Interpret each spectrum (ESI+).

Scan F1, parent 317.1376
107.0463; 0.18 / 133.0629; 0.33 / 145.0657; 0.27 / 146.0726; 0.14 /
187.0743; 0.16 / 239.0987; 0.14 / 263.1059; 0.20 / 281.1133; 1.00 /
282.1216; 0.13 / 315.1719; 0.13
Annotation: Likely formula C18H20O5 ([M+H]+, ion C18H21O5+). It comes off at 3.4 min.

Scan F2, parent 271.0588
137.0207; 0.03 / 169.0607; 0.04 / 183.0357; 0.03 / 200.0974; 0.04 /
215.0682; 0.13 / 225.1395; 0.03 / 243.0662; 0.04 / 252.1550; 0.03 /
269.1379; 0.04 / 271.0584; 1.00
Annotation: Unassigned. It comes off at 3.5 min.

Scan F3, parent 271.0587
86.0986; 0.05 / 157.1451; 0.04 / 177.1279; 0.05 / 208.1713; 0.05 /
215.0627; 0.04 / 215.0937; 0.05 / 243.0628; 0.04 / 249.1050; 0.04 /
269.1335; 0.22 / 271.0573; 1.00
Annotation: Tentative composition C15H11O5+. It comes off at 3.5 min.

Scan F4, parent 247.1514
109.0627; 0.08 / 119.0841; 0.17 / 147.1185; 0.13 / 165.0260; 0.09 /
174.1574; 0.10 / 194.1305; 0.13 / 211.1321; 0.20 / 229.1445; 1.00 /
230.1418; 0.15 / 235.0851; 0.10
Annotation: Tentative composition C12H23O5+. This scan alone may not settle the call. Confidence 0.78. It comes off at 3.5 min.
Annotated peaks: 229.1445 C12H21O4+ (loss of H2O) | 211.1321 C12H19O3+ (loss of 2 H2O) | 119.0841 C9H11+

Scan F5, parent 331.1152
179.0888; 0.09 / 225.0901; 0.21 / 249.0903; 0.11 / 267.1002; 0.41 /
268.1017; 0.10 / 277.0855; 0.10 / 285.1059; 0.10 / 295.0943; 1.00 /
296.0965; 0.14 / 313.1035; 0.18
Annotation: Likely formula C18H18O6 ([M+H]+, ion C18H19O6+). Confidence 0.87. It comes off at 3.5 min.
Annotated peaks: 313.1035 C18H17O5+ (loss of H2O) | 295.0943 C18H15O4+ (loss of 2 H2O) | 277.0855 C18H13O3+ (loss of 3 H2O) | 267.1002 C17H15O3+ (loss of CH2O2 + H2O) | 249.0903 C17H13O2+ (loss of CH6O4) | 225.0901 C15H13O2+
Structure candidates for C18H18O6 [M+H]+, most likely first: O=C(O)CCc1ccc(O)c(-c2cc(CCC(=O)O)ccc2O)c1: 25% | O=C(O)CCc1ccc(Oc2cc(CCC(=O)O)ccc2O)cc1: 8% | other: 67%

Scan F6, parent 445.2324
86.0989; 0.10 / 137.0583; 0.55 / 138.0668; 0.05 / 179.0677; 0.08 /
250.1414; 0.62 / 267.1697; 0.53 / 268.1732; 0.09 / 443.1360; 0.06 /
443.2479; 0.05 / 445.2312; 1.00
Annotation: Likely formula C24H32N2O6 ([M+H]+, ion C24H33N2O6+). Confidence 0.75. It comes off at 3.5 min.
Annotated peaks: 445.2312 precursor | 267.1697 C14H23N2O3+ | 250.1414 C14H20NO3+ | 137.0583 C8H9O2+
Structure candidates for C24H32N2O6 [M+H]+, most likely first: JBIR-94, COc1cc(CCC(=O)NCCCCNC(=O)CCc2ccc(O)c(OC)c2)ccc1O: 38% | other: 62%

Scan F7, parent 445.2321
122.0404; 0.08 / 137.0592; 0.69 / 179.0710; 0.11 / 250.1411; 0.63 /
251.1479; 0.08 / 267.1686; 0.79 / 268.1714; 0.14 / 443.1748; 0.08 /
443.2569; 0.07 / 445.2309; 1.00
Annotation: Likely formula C24H32N2O6 ([M+H]+, ion C24H33N2O6+). Confidence 0.75. It comes off at 3.6 min.
Annotated peaks: 445.2309 precursor | 267.1686 C14H23N2O3+ | 251.1479 C11H23O6+ | 250.1411 C14H20NO3+ | 179.0710 C10H11O3+ | 137.0592 C8H9O2+
Structure candidates for C24H32N2O6 [M+H]+, most likely first: JBIR-94, COc1cc(CCC(=O)NCCCCNC(=O)CCc2ccc(O)c(OC)c2)ccc1O: 44% | other: 56%

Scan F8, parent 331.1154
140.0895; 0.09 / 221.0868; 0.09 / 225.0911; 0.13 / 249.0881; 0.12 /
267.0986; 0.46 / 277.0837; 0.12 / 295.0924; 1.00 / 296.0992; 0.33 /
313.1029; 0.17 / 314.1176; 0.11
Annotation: Likely formula C18H18O6 ([M+H]+, ion C18H19O6+). It comes off at 3.6 min.

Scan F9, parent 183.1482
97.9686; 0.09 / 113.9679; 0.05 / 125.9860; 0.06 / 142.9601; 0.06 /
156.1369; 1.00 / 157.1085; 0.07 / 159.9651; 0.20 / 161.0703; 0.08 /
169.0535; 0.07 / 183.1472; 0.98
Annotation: Likely formula C10H18N2O ([M+H]+, ion C10H19N2O+). Confidence 0.87. It comes off at 3.6 min.
Annotated peaks: 183.1472 precursor | 156.1369 C9H18NO+ (loss of HCN)

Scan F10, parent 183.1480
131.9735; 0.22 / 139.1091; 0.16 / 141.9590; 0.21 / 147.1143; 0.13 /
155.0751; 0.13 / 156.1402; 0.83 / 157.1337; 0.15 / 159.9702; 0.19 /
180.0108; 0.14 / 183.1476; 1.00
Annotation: Ion formula C10H19N2O+; adduct and structure open. This scan alone may not settle the call. Some main peaks are unassigned, so the spectrum may be mixed. It comes off at 3.7 min.

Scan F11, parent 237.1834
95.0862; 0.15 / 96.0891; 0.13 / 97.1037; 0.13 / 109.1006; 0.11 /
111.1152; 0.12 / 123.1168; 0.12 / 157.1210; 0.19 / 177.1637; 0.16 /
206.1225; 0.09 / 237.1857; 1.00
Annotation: Losses from the precursor: C2H4O2 to 177.1637. Fragments with one fitting formula: 123.1168 C9H15+, 111.1152 C8H15+, 109.1006 C8H13+. It comes off at 3.7 min.

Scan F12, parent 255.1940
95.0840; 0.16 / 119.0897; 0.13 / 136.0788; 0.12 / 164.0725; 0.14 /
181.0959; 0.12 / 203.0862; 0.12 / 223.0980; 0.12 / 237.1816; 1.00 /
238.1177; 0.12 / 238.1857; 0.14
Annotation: Tentative composition C15H27O3+. It comes off at 3.7 min.

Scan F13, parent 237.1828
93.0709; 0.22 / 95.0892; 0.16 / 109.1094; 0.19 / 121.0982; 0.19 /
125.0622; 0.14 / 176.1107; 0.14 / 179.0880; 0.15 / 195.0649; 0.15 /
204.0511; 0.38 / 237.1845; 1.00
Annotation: Ion formula C15H25O2+; adduct and structure open. This scan alone may not settle the call. Some main peaks are unassigned, so the spectrum may be mixed. It comes off at 3.7 min.

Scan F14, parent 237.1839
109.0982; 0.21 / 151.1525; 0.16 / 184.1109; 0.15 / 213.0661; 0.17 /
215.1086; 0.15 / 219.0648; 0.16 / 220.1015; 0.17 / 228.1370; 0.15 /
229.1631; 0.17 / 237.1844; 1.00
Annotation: Tentative composition C15H25O2+. This scan alone may not settle the call. Some main peaks are unassigned, so the spectrum may be mixed. It comes off at 3.7 min.

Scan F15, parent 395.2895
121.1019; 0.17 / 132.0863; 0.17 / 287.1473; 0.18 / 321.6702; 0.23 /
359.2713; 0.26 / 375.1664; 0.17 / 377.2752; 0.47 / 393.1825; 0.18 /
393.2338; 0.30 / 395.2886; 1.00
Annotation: Tentative composition C22H39N2O4+. This scan alone may not settle the call. It comes off at 3.7 min.

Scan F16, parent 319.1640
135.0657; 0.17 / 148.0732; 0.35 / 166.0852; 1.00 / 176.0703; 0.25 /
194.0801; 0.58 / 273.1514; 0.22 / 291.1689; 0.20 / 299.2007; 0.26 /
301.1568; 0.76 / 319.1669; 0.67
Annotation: Tentative composition C17H23N2O4+. Confidence 0.60. It comes off at 3.7 min.
Annotated peaks: 319.1669 precursor | 291.1689 C16H23N2O3+ (loss of CO) | 194.0801 C10H12NO3+ | 176.0703 C10H10NO2+ | 166.0852 C9H12NO2+ | 135.0657 C5H11O4+
Structure candidates for C17H22N2O4 [M+H]+, most likely first: CCc1c(Cc2[nH]c(C(=O)O)c(C)c2CC)[nH]c(C(=O)O)c1C: 37% | other: 63%

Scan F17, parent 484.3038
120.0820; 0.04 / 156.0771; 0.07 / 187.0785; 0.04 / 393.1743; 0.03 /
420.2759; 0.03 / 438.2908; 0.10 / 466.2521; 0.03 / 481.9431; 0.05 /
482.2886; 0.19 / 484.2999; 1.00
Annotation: Unassigned. It comes off at 3.7 min.

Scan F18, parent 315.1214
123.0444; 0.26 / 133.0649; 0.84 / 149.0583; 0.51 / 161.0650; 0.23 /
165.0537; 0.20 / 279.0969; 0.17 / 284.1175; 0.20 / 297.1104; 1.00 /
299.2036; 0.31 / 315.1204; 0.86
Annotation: Losses from the precursor: H2O to 297.1104. It comes off at 3.8 min.

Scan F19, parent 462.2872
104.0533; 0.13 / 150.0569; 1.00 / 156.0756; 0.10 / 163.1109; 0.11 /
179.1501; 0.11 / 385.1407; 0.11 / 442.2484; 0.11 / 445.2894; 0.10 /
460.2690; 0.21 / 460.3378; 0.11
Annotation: Formula candidates: C23H44NO6S+ (score 0.22, explains 64%). It comes off at 3.8 min.

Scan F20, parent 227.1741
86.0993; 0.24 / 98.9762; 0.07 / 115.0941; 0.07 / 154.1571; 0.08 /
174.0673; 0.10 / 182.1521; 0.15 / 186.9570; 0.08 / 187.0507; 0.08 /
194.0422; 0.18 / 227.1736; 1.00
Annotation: Tentative composition C12H23N2O2+. This spectrum alone may not be enough to confirm it. It comes off at 3.8 min.

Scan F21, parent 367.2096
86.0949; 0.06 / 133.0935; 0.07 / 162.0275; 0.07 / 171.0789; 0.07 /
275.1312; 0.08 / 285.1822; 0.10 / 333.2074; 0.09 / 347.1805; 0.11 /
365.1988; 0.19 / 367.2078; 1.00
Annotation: Fragments with one fitting formula: 86.0949 C5H12N+. It comes off at 3.8 min.

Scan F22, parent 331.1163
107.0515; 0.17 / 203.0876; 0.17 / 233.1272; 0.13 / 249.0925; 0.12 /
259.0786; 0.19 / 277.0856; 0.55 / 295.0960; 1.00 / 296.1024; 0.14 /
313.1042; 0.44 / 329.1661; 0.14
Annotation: Losses from the precursor: H2O to 313.1042, 2 H2O to 295.0960, 3 H2O to 277.0856. It comes off at 3.8 min.

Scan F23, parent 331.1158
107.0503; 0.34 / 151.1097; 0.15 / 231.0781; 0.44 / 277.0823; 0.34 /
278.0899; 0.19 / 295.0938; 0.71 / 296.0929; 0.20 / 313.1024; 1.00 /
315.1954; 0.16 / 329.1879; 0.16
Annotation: Tentative composition C18H19O6+. It comes off at 3.8 min.

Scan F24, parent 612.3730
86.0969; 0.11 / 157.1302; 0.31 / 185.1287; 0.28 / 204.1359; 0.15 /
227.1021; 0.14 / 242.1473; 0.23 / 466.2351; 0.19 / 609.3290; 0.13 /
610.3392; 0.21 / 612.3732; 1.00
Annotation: Fragments with one fitting formula: 86.0969 C5H12N+. It comes off at 3.9 min.

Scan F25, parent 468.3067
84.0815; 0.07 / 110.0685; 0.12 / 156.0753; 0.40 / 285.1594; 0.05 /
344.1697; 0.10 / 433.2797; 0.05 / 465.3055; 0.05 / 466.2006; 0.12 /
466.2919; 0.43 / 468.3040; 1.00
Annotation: Tentative composition C24H42N3O6+. This scan alone may not settle the call. It comes off at 3.9 min.

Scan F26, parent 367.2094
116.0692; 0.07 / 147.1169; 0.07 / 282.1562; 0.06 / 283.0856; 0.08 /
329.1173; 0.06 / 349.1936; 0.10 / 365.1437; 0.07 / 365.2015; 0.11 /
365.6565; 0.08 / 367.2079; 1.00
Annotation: Tentative composition C20H31O6+. This scan alone may not settle the call. It comes off at 3.9 min.

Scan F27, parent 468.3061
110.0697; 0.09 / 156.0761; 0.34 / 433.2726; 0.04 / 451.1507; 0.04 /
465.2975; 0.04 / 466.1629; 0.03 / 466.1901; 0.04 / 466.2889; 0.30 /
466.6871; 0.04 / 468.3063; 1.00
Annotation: Tentative composition C24H42N3O6+. This scan alone may not settle the call. It comes off at 3.9 min.

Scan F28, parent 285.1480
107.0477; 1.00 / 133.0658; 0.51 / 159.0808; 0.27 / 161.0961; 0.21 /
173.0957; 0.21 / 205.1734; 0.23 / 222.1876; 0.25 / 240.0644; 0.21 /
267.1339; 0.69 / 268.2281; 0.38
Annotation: Ion formula C18H21O3+; adduct and structure open. Some main peaks are unassigned, so the spectrum may be mixed. It comes off at 3.9 min.

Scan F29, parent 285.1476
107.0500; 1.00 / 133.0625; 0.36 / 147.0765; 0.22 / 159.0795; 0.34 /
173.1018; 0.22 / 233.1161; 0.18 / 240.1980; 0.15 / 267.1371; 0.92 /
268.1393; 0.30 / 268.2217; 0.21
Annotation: Losses from the precursor: H2O to 267.1371. It comes off at 3.9 min.

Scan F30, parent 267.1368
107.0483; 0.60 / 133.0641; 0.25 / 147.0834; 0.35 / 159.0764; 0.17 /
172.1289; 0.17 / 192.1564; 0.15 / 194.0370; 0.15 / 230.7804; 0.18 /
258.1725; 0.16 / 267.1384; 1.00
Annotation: Tentative composition C18H19O2+. Some main peaks are unassigned, so the spectrum may be mixed. It comes off at 3.9 min.

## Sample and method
Organism or sample type: Mus musculus
MS platform: maXis
Preparation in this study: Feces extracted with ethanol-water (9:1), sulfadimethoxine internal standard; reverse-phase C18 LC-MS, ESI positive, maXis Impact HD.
Run details: treatment: normal chow diet; time: 2 months; antibiotics: none; material: feces; method: reverse phase C18, ESI positive, maXis Impact HD; extract: ethanol-water (9:1); strain: C57Bl/6
Dataset: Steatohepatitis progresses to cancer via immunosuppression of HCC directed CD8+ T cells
